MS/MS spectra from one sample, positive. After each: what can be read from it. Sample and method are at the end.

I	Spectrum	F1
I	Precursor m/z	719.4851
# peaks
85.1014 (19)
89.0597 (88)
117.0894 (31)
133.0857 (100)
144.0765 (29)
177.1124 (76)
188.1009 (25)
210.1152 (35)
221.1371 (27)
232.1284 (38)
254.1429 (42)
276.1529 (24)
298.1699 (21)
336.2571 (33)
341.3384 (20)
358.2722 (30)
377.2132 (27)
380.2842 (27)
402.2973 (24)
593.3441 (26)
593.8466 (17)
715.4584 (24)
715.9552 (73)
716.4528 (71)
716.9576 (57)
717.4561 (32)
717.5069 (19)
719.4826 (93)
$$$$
Fragments with one fitting formula: 144.0765 C5H10N3O2+, 133.0857 C6H13O3+, 89.0597 C4H9O2+, 85.1014 C6H13+. Retention time: 7.9 min.

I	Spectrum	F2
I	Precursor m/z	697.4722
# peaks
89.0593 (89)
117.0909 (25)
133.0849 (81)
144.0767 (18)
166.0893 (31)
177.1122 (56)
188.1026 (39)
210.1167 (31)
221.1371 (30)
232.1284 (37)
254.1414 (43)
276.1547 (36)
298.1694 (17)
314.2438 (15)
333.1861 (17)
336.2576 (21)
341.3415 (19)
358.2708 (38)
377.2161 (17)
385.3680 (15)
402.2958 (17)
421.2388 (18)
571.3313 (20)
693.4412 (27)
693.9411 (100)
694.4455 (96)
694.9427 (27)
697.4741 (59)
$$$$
Fragments with one fitting formula: 117.0909 C6H13O2+, 89.0593 C4H9O2+. Retention time: 7.9 min.

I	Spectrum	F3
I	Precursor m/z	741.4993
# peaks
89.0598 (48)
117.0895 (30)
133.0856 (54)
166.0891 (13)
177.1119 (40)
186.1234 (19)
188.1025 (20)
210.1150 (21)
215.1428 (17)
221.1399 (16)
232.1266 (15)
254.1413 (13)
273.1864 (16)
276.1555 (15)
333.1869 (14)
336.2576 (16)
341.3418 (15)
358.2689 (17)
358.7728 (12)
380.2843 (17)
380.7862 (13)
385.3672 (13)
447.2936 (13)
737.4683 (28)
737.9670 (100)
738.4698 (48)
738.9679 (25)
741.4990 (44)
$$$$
Fragments with one fitting formula: 133.0856 C6H13O3+, 89.0598 C4H9O2+. Retention time: 7.9 min.

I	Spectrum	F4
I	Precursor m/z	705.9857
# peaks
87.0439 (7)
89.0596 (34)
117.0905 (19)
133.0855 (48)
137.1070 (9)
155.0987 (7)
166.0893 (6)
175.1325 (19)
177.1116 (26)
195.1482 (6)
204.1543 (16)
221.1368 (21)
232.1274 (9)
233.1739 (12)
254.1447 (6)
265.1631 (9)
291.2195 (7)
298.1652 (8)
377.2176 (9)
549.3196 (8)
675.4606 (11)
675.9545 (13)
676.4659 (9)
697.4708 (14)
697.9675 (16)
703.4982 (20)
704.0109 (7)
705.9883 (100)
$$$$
Fragments with one fitting formula: 137.1070 C8H13N2+, 133.0855 C6H13O3+, 89.0596 C4H9O2+, 87.0439 C4H7O2+. Retention time: 7.9 min.

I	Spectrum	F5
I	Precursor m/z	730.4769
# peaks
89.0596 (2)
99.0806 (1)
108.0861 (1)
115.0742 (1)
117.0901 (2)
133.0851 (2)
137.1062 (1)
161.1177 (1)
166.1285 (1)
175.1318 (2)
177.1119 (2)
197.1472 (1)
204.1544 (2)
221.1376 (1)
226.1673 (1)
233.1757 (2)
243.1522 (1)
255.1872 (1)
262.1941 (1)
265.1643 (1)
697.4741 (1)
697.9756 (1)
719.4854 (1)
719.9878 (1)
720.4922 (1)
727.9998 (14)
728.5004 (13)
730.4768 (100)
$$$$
Fragments with one fitting formula: 161.1177 C8H17O3+, 89.0596 C4H9O2+. Retention time: 7.9 min.

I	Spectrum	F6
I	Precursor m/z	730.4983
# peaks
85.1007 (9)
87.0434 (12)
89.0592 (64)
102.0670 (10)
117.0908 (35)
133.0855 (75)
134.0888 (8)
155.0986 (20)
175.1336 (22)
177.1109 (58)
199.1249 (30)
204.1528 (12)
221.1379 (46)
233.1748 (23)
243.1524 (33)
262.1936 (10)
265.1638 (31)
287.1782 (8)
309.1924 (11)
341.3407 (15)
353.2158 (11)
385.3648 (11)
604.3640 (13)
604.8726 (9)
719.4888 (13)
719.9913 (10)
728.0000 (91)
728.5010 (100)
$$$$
Fragments with one fitting formula: 117.0908 C6H13O2+, 89.0592 C4H9O2+, 87.0434 C4H7O2+, 85.1007 C6H13+. Retention time: 7.9 min.

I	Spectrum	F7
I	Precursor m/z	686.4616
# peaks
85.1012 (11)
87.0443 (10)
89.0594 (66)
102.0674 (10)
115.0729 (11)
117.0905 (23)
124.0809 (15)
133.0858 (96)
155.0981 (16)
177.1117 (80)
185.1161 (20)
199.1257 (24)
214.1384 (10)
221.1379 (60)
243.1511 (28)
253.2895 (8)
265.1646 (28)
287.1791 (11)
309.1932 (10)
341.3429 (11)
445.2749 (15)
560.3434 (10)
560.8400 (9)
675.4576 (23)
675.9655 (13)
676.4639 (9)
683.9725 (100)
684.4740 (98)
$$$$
Fragments with one fitting formula: 133.0858 C6H13O3+, 89.0594 C4H9O2+, 87.0443 C4H7O2+, 85.1012 C6H13+. Retention time: 7.9 min.

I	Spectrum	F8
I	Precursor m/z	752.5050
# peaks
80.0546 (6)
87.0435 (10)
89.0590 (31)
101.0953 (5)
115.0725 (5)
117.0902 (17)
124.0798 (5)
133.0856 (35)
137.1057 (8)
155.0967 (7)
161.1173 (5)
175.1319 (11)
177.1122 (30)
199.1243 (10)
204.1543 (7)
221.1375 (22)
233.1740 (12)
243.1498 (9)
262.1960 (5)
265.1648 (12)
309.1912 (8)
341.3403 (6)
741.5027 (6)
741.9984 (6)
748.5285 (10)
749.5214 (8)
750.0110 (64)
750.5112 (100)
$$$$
Fragments with one fitting formula: 161.1173 C8H17O3+, 133.0856 C6H13O3+, 89.0590 C4H9O2+, 87.0435 C4H7O2+. Retention time: 7.9 min.
